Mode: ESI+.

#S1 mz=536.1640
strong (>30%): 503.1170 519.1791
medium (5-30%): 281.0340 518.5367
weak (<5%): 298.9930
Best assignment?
Likely siloxane background ion. This scan alone may not settle the call. Retention 55.4 min.

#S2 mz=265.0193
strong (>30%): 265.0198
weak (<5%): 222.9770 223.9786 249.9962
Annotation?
Likely inorganic or metal-containing ion. This scan alone may not settle the call. Retention 55.6 min.

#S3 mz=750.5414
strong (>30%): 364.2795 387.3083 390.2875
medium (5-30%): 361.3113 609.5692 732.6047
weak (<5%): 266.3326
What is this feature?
Best ion formula, uncertain: C43H77NO7P+. This scan alone may not settle the call. Retention 55.7 min.

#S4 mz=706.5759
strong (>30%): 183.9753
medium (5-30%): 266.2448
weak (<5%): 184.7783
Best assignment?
Best ion formula, uncertain: C39H81NO7P+. This scan alone may not settle the call. Retention 55.6 min.

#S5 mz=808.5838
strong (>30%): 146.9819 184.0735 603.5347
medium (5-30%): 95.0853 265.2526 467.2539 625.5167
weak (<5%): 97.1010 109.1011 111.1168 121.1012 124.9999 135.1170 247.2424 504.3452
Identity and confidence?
Tentatively the lipid PC 36:2 (C44H84NO8P, [M+Na]+). This scan alone may not settle the call. Retention 55.9 min.
Assigned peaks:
- 603.5347 C39H71O4+
- 467.2539 C23H41NaO6P+
- 265.2526 C18H33O+
- 146.9819 C2H5NaO4P+
- 109.1011 C8H13+
- 95.0853 C7H11+

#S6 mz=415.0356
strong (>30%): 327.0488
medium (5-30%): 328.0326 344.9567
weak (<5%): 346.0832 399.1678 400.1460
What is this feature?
Likely inorganic or metal-containing ion. This scan alone may not settle the call. Retention 55.5 min.

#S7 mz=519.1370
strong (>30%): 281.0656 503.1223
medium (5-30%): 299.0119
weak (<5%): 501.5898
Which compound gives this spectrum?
Likely siloxane background ion. This scan alone may not settle the call. Retention 55.6 min.

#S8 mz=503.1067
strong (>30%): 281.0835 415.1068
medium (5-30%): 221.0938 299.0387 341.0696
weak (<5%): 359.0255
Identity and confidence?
Likely siloxane background ion. This scan alone may not settle the call. Retention 55.5 min.

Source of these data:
Organism or sample type: Homo sapiens
MS platform: LTQ Orbitrap Velos
Preparation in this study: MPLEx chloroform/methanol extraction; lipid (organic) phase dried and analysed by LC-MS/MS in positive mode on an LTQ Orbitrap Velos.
This injection: treatment: MERS-CoV delta4b mutant infection; method: lipidomics, positive mode; time: 0 hours; material: Calu-3 2B4 cells
Title: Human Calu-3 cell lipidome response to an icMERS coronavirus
